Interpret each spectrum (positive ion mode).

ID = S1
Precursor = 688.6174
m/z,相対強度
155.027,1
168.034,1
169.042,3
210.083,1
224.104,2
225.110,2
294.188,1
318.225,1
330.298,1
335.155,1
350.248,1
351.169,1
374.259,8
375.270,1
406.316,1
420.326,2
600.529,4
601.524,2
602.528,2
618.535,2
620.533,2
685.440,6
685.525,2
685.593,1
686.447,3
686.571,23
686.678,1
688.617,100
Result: Likely inorganic or metal-containing ion. This scan alone may not settle the call. Estimated probability 0.75. Eluted at 7.8 min.

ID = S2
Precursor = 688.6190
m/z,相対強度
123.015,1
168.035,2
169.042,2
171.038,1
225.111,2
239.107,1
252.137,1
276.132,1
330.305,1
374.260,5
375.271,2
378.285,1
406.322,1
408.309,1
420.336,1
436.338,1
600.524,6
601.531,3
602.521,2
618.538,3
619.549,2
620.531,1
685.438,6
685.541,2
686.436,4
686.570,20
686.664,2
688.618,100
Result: Likely inorganic or metal-containing ion. This scan alone may not settle the call. Estimated probability 0.78. Eluted at 7.7 min.

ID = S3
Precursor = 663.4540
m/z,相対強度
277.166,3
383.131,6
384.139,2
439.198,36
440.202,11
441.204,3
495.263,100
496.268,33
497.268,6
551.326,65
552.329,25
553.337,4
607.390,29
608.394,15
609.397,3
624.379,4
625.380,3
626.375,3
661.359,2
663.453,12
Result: Ion formula C42H64O4P+; adduct and structure open. This scan alone may not settle the call. Eluted at 8.0 min.

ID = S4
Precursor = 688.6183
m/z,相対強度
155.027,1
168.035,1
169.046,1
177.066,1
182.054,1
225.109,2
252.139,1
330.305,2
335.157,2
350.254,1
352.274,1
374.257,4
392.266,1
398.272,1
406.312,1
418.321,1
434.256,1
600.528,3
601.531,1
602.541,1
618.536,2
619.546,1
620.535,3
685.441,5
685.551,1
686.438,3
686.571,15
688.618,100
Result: Likely inorganic or metal-containing ion. This scan alone may not settle the call. Estimated probability 0.77. Eluted at 7.7 min.

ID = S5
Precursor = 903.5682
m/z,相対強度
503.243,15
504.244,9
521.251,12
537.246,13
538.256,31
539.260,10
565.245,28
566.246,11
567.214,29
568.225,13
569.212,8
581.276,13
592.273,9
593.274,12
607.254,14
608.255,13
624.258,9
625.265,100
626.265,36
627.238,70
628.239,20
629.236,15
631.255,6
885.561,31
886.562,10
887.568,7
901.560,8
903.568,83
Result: Ion formula probably C55H75N4O7+. The call may need more than this one scan. Estimated probability 0.52. Eluted at 7.6 min.
Peaks:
- 625.265: C35H37N4O7+
- 607.254: C35H35N4O6+
- 593.274: C35H37N4O5+
- 581.276: C34H37N4O5+
- 567.214: C33H31N2O7+
- 565.245: C33H33N4O5+
- 538.256: C29H36N3O7+
- 537.246: C29H35N3O7+•
- 521.251: C29H35N3O6+•

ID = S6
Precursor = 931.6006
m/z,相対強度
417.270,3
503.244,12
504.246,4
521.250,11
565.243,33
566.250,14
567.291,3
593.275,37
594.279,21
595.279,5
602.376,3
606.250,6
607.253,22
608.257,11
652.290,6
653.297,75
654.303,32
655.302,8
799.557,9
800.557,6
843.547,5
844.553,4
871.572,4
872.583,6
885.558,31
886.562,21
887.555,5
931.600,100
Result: Mass differences fit C2H6O to 885.558, C5H8O4 to 799.557. Formula: undetermined. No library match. Eluted at 7.4 min.

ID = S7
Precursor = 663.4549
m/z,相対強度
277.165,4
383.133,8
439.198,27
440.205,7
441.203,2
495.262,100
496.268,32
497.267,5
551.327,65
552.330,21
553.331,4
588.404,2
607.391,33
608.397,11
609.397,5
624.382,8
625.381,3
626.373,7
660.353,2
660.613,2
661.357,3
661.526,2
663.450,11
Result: Ion formula C42H64O4P+; adduct and structure open. This scan alone may not settle the call. Eluted at 8.0 min.

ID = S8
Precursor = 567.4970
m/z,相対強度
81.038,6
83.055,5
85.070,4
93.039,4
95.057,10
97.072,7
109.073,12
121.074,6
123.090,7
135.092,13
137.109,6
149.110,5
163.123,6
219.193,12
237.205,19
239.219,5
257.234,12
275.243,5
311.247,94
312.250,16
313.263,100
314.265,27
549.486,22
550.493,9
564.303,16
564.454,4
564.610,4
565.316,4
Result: Mass differences fit H2O to 549.486. Fragments with one fitting formula: 163.123 C10H15N2+, 135.092 C8H11N2+. Formula: undetermined. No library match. Eluted at 7.4 min.

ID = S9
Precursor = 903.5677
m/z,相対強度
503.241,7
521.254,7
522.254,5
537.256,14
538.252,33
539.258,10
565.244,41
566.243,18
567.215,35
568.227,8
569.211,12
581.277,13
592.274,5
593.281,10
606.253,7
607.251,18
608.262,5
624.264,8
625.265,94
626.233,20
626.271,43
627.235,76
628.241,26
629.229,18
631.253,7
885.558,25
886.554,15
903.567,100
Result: Ion formula probably C55H75N4O7+. The call may need more than this one scan. Eluted at 7.7 min.

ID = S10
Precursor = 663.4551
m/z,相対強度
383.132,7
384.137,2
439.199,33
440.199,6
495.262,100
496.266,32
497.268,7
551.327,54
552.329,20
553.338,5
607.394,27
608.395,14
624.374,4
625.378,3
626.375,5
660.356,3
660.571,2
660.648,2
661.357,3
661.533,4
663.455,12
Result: Ion formula C42H64O4P+; adduct and structure open. This scan alone may not settle the call. Eluted at 8.0 min.

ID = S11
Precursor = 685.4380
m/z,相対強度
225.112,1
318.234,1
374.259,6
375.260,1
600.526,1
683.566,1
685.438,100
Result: Tentatively Tris(2,4-di-tert-butylphenyl)phosphate, CC(C)(C)c1ccc(OP(=O)(Oc2ccc(C(C)(C)C)cc2C(C)(C)C)Oc2ccc(C(C)(C)C)cc2C(C)(C)C)c(C(C)(C)C)c1 or a related isomer (C42H63O4P, [M+Na]+). Another ion of the same compound would help confirm this. Estimated probability 0.57. Eluted at 7.9 min.
Peaks:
- 685.438: C42H63NaO4P+ precursor
- 318.234: C24H30+•

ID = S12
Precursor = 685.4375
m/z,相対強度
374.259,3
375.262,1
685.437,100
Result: [M+Na]+ of C42H63O4P; best candidate, uncertain: Tris(2,4-di-tert-butylphenyl)phosphate, CC(C)(C)c1ccc(OP(=O)(Oc2ccc(C(C)(C)C)cc2C(C)(C)C)Oc2ccc(C(C)(C)C)cc2C(C)(C)C)c(C(C)(C)C)c1. Another ion of the same compound would help confirm this. Estimated probability 0.54. Eluted at 8.0 min.

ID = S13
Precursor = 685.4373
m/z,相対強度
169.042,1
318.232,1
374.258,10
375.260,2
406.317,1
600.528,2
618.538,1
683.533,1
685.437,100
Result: [M+Na]+ of C42H63O4P; best candidate, uncertain: Tris(2,4-di-tert-butylphenyl)phosphate, CC(C)(C)c1ccc(OP(=O)(Oc2ccc(C(C)(C)C)cc2C(C)(C)C)Oc2ccc(C(C)(C)C)cc2C(C)(C)C)c(C(C)(C)C)c1. Another ion of the same compound would help confirm this. Estimated probability 0.69. Eluted at 7.9 min.

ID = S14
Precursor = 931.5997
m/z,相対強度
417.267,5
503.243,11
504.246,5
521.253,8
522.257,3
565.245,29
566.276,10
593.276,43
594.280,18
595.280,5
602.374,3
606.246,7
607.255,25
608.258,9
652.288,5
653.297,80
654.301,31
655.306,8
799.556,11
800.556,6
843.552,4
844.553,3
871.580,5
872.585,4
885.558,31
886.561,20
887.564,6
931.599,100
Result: Mass differences fit C2H6O to 885.558, C5H8O4 to 799.556. Formula: undetermined. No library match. Eluted at 7.5 min.

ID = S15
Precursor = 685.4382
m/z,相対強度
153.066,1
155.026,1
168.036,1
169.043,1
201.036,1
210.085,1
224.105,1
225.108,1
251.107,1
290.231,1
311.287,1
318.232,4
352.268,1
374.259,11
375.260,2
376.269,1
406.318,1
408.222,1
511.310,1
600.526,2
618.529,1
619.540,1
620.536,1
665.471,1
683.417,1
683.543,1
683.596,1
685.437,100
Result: [M+Na]+ of C42H63O4P; best candidate, uncertain: Tris(2,4-di-tert-butylphenyl)phosphate, CC(C)(C)c1ccc(OP(=O)(Oc2ccc(C(C)(C)C)cc2C(C)(C)C)Oc2ccc(C(C)(C)C)cc2C(C)(C)C)c(C(C)(C)C)c1. Another ion of the same compound would help confirm this. Estimated probability 0.62. Eluted at 7.9 min.

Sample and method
Sample origin: Moorena bouillonii
Mass spectrometer: impact HD
Latitude and longitude as deposited: 10.57 N, 72.63 E
Shrimp association: shrimp
Setting: Lakshadweep Islands
Material: cyanobacterial biomass
Extract: dichloromethane-methanol (2:1)
Dataset: Moorena bouillonii extracts
